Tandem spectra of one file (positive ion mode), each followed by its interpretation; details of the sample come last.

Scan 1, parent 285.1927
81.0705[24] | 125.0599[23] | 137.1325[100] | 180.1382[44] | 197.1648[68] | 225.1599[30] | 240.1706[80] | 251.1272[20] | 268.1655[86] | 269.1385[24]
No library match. Tentative formulas, best first: C13H25N4O3+ 0.89. Top candidate: [M+H]+ of C13H24N4O3. Assuming C13H25N4O3+: fragment formulas: 268.1655 C13H22N3O3+, 240.1706 C12H22N3O2+, 225.1599 C12H21N2O2+, 197.1648 C11H21N2O+, 180.1382 C11H18NO+, 137.1325 C10H17+, 125.0599 C7H9O2+, 81.0705 C6H9+. Mass differences fit NH3 to 268.1655, CH3NO to 240.1706. Observed at 2.7 min.

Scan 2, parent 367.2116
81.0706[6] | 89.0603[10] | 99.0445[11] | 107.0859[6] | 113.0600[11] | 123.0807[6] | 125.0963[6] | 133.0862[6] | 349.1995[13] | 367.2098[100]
Best ion formula, uncertain: C18H32NaO6+. Confidence 0.72. Observed at 2.8 min.
Assigned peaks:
m/z 367.2098 precursor
m/z 349.1995 C18H30NaO5+ (loss of H2O)
m/z 125.0963 C8H13O+
m/z 123.0807 C8H11O+
m/z 113.0600 C6H9O2+
m/z 107.0859 C8H11+
m/z 99.0445 C5H7O2+
m/z 89.0603 C4H9O2+
m/z 81.0706 C6H9+

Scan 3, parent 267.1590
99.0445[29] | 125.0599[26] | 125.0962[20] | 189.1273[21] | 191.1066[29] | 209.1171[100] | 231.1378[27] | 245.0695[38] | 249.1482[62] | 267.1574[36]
C15H23O4+; most likely C15H22O4 as [M+H]+. No structure assigned. Confidence 0.80. Observed at 2.8 min.
Assigned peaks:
m/z 267.1574 precursor
m/z 249.1482 C15H21O3+ (loss of H2O)
m/z 231.1378 C15H19O2+ (loss of 2 H2O)
m/z 209.1171 C12H17O3+ (loss of C3H6O)
m/z 191.1066 C12H15O2+ (loss of C3H8O2)
m/z 189.1273 C13H17O+ (loss of C2H6O3)
m/z 125.0962 C8H13O+
m/z 125.0599 C7H9O2+
m/z 99.0445 C5H7O2+

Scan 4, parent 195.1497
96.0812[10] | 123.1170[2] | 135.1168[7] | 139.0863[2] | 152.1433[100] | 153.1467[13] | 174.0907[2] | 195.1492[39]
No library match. Tentative formulas, best first: C11H19N2O+ 0.72. Top candidate: [M+H]+ of C11H18N2O. Assuming C11H19N2O+: fragment formulas: 152.1433 C10H18N+, 135.1168 C10H15+, 96.0812 C6H10N+. Mass differences fit HNCO to 152.1433. Observed at 2.9 min.

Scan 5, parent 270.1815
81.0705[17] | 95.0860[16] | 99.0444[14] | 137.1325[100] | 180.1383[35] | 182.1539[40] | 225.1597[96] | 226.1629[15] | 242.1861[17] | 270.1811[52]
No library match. Tentative formulas, best first: C13H24N3O3+ 0.30. Mass differences fit CO to 242.1861, CH3NO to 225.1597. Small ions: 137.1325 C10H17+, 99.0444 C5H7O2+, 95.0860 C7H11+, 81.0705 C6H9+. Observed at 3.0 min.

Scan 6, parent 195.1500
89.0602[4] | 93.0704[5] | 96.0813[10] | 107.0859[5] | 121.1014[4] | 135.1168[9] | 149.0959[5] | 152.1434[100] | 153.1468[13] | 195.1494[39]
Best ion formula, uncertain: C11H19N2O+. The call may need more than this one scan. Confidence 0.60. Observed at 3.0 min.
Assigned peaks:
m/z 195.1494 precursor
m/z 152.1434 C10H18N+ (loss of HNCO)
m/z 149.0959 C10H13O+ (loss of CH6N2)
m/z 135.1168 C10H15+ (loss of CH4N2O)
m/z 107.0859 C8H11+ (loss of C3H8N2O)
m/z 96.0813 C6H10N+ (loss of C5H9NO)
m/z 93.0704 C7H9+

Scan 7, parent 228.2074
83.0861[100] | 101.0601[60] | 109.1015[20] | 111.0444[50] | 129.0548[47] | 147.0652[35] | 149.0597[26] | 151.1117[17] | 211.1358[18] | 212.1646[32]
Best ion formula, uncertain: C12H26N3O+. The call may need more than this one scan. Some main peaks are unassigned, so the spectrum may be mixed. Observed at 3.0 min.

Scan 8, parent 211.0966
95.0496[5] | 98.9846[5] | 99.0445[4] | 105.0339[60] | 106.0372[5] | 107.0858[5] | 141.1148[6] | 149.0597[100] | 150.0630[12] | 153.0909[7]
Likely 2-(2-Hydroxyethoxy)ethyl benzoate, O=C(OCCOCCO)c1ccccc1 (C11H14O4, [M+H]+). Confidence 0.73. Observed at 3.0 min.
Candidates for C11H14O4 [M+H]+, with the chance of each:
2-(2-Hydroxyethoxy)ethyl benzoate, O=C(OCCOCCO)c1ccccc1 (0.73)
something else (0.27)
Assigned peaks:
m/z 153.0909 C9H13O2+ (loss of C2H2O2)
m/z 149.0597 C9H9O2+ (loss of C2H6O2)
m/z 107.0858 C8H11+
m/z 105.0339 C7H5O+ benzoyl
m/z 99.0445 C5H7O2+
m/z 95.0496 C6H7O+

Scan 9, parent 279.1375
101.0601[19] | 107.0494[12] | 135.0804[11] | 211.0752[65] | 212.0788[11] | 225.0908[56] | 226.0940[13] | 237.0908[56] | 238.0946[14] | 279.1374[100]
Tentatively Oc1ccc2cc1Oc1ccc(cc1)CCC=CC=CC2 or a related isomer (C19H18O2, [M+H]+). Confidence 0.51. Observed at 3.1 min.
Candidates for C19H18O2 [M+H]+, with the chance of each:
Oc1ccc2cc1Oc1ccc(cc1)CCC=CC=CC2 (0.37)
Oc1ccc2cc1-c1cc(ccc1O)CCC=CC=CC2 (0.03)
something else (0.60)
Assigned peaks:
m/z 279.1374 precursor
m/z 237.0908 C16H13O2+ (loss of C3H6)
m/z 225.0908 C15H13O2+ (loss of C4H6)
m/z 211.0752 C14H11O2+ (loss of C5H8)
m/z 135.0804 C9H11O+
m/z 107.0494 C7H7O+
m/z 101.0601 C5H9O2+

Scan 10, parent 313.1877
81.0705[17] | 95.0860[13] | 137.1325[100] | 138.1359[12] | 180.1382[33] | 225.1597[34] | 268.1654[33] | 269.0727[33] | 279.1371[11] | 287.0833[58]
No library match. No formula scored well. Mass differences fit CH3NO to 268.1654. Small ions: 137.1325 C10H17+, 95.0860 C7H11+, 81.0705 C6H9+. Observed at 3.1 min.

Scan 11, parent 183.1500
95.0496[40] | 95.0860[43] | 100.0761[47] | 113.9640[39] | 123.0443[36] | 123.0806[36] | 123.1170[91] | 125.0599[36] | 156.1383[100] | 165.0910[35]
C10H19N2O+; most likely C10H18N2O as [M+H]+. No structure assigned. This scan alone may not settle the call. Confidence 0.72. Observed at 3.2 min.
Assigned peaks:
m/z 156.1383 C9H18NO+ (loss of HCN)
m/z 123.1170 C9H15+ (loss of CH4N2O)
m/z 123.0806 C8H11O+ (loss of C2H8N2)
m/z 100.0761 C5H10NO+ (loss of C5H9N)
m/z 95.0860 C7H11+ (loss of C3H8N2O)
m/z 95.0496 C6H7O+ (loss of C4H12N2)

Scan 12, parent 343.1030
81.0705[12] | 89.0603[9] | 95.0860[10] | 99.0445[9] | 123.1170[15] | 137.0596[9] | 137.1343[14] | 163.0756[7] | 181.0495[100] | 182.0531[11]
Best ion formula, uncertain: C15H19O9+. This scan alone may not settle the call. Confidence 0.84. Observed at 3.2 min.
Assigned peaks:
m/z 181.0495 C9H9O4+
m/z 163.0756 C10H11O2+
m/z 137.0596 C8H9O2+
m/z 123.1170 C9H15+
m/z 99.0445 C5H7O2+
m/z 95.0860 C7H11+
m/z 89.0603 C4H9O2+
m/z 81.0705 C6H9+

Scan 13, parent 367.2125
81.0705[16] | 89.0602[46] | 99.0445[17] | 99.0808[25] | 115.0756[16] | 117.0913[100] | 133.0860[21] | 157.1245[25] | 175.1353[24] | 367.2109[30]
C20H31O6+; most likely C20H30O6 as [M+H]+. No structure assigned. This scan alone may not settle the call. Confidence 0.77. Observed at 3.2 min.
Assigned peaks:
m/z 367.2109 precursor
m/z 117.0913 C6H13O2+
m/z 115.0756 C6H11O2+
m/z 99.0808 C6H11O+
m/z 99.0445 C5H7O2+
m/z 89.0602 C4H9O2+
m/z 81.0705 C6H9+

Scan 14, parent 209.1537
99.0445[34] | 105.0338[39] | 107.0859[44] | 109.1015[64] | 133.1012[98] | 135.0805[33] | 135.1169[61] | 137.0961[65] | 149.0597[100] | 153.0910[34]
Composition C13H21O2+; not identified further. Confidence 1.00. Observed at 3.2 min.
Assigned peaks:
m/z 153.0910 C9H13O2+ (loss of C4H8)
m/z 137.0961 C9H13O+ (loss of C4H8O)
m/z 135.1169 C10H15+ (loss of C3H6O2)
m/z 135.0805 C9H11O+ (loss of C4H10O)
m/z 109.1015 C8H13+
m/z 107.0859 C8H11+
m/z 105.0338 C7H5O+
m/z 99.0445 C5H7O2+

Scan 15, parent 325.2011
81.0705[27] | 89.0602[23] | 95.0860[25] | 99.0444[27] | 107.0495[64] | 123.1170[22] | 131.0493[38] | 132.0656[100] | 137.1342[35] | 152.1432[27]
Best ion formula, uncertain: C18H29O5+. This scan alone may not settle the call. Confidence 0.81. Observed at 3.3 min.
Assigned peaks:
m/z 131.0493 C9H7O+
m/z 123.1170 C9H15+
m/z 107.0495 C7H7O+
m/z 99.0444 C5H7O2+
m/z 95.0860 C7H11+
m/z 81.0705 C6H9+

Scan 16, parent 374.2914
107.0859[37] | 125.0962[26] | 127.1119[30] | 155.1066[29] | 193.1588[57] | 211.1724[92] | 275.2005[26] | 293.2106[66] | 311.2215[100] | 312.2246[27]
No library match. No formula scored well. Small ions: 107.0859 C8H11+. Observed at 3.3 min.

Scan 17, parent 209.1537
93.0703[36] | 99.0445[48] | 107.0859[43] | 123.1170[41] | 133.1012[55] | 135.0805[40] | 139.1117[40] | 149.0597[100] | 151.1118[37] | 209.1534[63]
C13H21O2+; most likely C13H20O2 as [M+H]+. No structure assigned. Confidence 0.84. Observed at 3.3 min.
Candidates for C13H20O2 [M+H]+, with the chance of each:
CC(=O)C=CC12OC1(C)CCCC2(C)C (0.08)
hydroxy-beta-ionone, CC(=O)C=CC1=C(C)CC(O)CC1(C)C (0.06)
something else (0.86)
Assigned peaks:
m/z 209.1534 precursor
m/z 151.1118 C10H15O+ (loss of C3H6O)
m/z 139.1117 C9H15O+ (loss of C4H6O)
m/z 135.0805 C9H11O+ (loss of C4H10O)
m/z 123.1170 C9H15+ (loss of C4H6O2)
m/z 107.0859 C8H11+
m/z 99.0445 C5H7O2+
m/z 93.0703 C7H9+

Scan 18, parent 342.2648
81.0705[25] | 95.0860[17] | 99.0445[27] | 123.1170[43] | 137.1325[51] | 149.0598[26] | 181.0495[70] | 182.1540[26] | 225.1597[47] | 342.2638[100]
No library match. No formula scored well. Small ions: 137.1325 C10H17+, 123.1170 C9H15+, 99.0445 C5H7O2+, 95.0860 C7H11+, 81.0705 C6H9+. Observed at 3.4 min.

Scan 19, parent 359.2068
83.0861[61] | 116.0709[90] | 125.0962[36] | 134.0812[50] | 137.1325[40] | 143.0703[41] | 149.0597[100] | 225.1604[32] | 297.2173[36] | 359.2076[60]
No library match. Tentative formulas, best first: C19H27N4O3+ 0.14. Small ions: 137.1325 C10H17+, 134.0812 C5H12NO3+, 116.0709 C5H10NO2+, 83.0861 C6H11+. Observed at 3.4 min.

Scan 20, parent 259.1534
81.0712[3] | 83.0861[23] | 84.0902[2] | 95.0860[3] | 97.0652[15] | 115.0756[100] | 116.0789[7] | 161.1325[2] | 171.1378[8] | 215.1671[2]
Best ion formula, uncertain: C13H23O5+. Confidence 0.51. Observed at 3.4 min.
Assigned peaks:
m/z 171.1378 C10H19O2+ (loss of C3H4O3)
m/z 115.0756 C6H11O2+
m/z 97.0652 C6H9O+
m/z 83.0861 C6H11+

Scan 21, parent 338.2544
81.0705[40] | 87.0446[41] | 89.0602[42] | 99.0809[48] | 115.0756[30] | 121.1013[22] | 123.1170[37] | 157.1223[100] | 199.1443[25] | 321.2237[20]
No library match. Tentative formulas, best first: C16H36NO6+ 0.27. Small ions: 123.1170 C9H15+, 121.1013 C9H13+, 99.0809 C6H11O+, 89.0602 C4H9O2+, 87.0446 C4H7O2+, 81.0705 C6H9+. Observed at 3.4 min.

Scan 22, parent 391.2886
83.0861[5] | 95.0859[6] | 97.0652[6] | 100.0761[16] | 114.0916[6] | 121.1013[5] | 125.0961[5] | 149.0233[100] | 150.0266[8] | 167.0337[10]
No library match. No formula scored well. Small ions: 114.0916 C6H12NO+, 100.0761 C5H10NO+, 97.0652 C6H9O+, 95.0859 C7H11+, 83.0861 C6H11+. Observed at 3.5 min.

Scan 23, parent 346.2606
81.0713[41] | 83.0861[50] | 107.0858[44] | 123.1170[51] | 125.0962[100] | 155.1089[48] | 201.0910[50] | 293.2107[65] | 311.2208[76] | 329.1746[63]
Best ion formula, uncertain: C18H36NO5+. This scan alone may not settle the call. Confidence 0.72. Observed at 3.5 min.
Assigned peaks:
m/z 311.2208 C18H31O4+ (loss of H2O + NH3)
m/z 293.2107 C18H29O3+ (loss of 2 H2O + NH3)
m/z 125.0962 C8H13O+
m/z 123.1170 C9H15+
m/z 107.0858 C8H11+
m/z 83.0861 C6H11+

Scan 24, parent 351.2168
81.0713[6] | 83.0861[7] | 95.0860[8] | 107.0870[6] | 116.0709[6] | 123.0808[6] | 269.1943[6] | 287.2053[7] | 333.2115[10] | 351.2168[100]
C20H31O5+; most likely C20H30O5 as [M+H]+. No structure assigned. Confidence 0.76. Observed at 3.5 min.
Assigned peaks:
m/z 351.2168 precursor
m/z 123.0808 C8H11O+
m/z 95.0860 C7H11+
m/z 83.0861 C6H11+

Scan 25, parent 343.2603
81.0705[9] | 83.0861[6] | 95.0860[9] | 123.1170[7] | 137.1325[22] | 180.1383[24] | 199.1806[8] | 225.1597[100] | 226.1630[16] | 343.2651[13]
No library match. Tentative formulas, best first: C18H35N2O4+ 0.12. Small ions: 137.1325 C10H17+, 123.1170 C9H15+, 95.0860 C7H11+, 83.0861 C6H11+, 81.0705 C6H9+. Observed at 3.5 min.

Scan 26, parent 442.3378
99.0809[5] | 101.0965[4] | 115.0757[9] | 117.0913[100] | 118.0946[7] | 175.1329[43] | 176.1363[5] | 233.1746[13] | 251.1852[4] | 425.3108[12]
Likely PPG (7), CC(O)COC(C)COC(C)COC(C)COC(C)COC(C)COC(C)CO (C21H44O8, [M+NH4]+). Confidence 0.75. Observed at 3.6 min.
Candidates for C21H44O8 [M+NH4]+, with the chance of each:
PPG (7), CC(O)COC(C)COC(C)COC(C)COC(C)COC(C)COC(C)CO (0.75)
CC(O)COCC(C)OCC(C)OCC(C)OCC(C)OCC(C)OCC(C)O (0.04)
something else (0.21)
Assigned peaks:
m/z 425.3108 C21H45O8+ (loss of NH3)
m/z 233.1746 C12H25O4+
m/z 175.1329 C9H19O3+
m/z 117.0913 C6H13O2+
m/z 115.0757 C6H11O2+
m/z 99.0809 C6H11O+

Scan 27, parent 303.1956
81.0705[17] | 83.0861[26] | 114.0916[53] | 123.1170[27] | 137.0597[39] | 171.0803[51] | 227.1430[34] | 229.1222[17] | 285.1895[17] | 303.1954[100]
C19H27O3+; most likely C19H26O3 as [M+H]+. No structure assigned. Confidence 0.85. Observed at 3.6 min.
Candidates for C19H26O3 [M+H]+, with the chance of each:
2-methoxy-17beta-estradiol, COc1cc2c(cc1O)CCC1C2CCC2(C)C(O)CCC12 (0.26)
4-methoxy-17beta-estradiol, COc1c(O)ccc2c1CCC1C2CCC2(C)C(O)CCC12 (0.11)
COc1ccc2c(c1)C(O)CC1C2CCC2(C)C(O)CCC12 (0.06)
18-Nor-4,15-dihydroxyabieta-8,11,13-trien-7-one, CC(C)(O)c1ccc2c(c1)C(=O)CC1C(C)(O)CCCC21C (0.03)
something else (0.54)
Assigned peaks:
m/z 303.1954 precursor
m/z 229.1222 C15H17O2+ (loss of C4H10O)
m/z 227.1430 C16H19O+ (loss of C3H8O2)
m/z 171.0803 C12H11O+
m/z 137.0597 C8H9O2+
m/z 123.1170 C9H15+
m/z 83.0861 C6H11+
m/z 81.0705 C6H9+

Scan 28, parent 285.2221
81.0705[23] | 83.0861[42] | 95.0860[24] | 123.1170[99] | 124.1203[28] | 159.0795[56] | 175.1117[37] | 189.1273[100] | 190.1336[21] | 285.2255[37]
Best ion formula, uncertain: C20H29O+. This scan alone may not settle the call. Confidence 0.87. Observed at 3.7 min.
Candidates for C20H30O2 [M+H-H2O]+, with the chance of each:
CC(C)c1cc2c(cc1O)C1(C)CCCC(C)(CO)C1CC2 (0.12)
Hinokiol, CC(C)c1cc2c(cc1O)C1(C)CCC(O)C(C)(C)C1CC2 (0.03)
something else (0.85)
Assigned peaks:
m/z 189.1273 C13H17O+ (loss of C7H12)
m/z 175.1117 C12H15O+
m/z 123.1170 C9H15+
m/z 95.0860 C7H11+
m/z 83.0861 C6H11+
m/z 81.0705 C6H9+

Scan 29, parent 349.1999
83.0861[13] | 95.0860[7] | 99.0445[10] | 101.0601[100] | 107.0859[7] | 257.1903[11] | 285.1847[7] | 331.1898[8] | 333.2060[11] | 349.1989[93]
Best ion formula, uncertain: C20H29O5+. This scan alone may not settle the call. Confidence 0.87. Observed at 3.7 min.
Assigned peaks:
m/z 349.1989 precursor
m/z 331.1898 C20H27O4+ (loss of H2O)
m/z 285.1847 C19H25O2+ (loss of CH2O2 + H2O)
m/z 257.1903 C18H25O+ (loss of C2H4O4)
m/z 107.0859 C8H11+
m/z 101.0601 C5H9O2+
m/z 99.0445 C5H7O2+
m/z 95.0860 C7H11+
m/z 83.0861 C6H11+

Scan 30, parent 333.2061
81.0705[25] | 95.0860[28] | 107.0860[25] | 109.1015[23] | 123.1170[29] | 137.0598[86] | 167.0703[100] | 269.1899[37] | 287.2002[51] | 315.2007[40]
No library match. No formula scored well. Mass differences fit CH2O2 to 287.2002, CH2O2 + H2O to 269.1899. Small ions: 123.1170 C9H15+, 109.1015 C8H13+, 107.0860 C8H11+, 95.0860 C7H11+, 81.0705 C6H9+. Observed at 3.7 min.

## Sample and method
Source given for the study: environmental samples
MS platform: Q Exactive
Preparation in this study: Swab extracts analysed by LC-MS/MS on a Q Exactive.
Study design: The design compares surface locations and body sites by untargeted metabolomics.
Area: back
Material: car surface swab
Dataset: MS Human habitat Group 3
Keywords: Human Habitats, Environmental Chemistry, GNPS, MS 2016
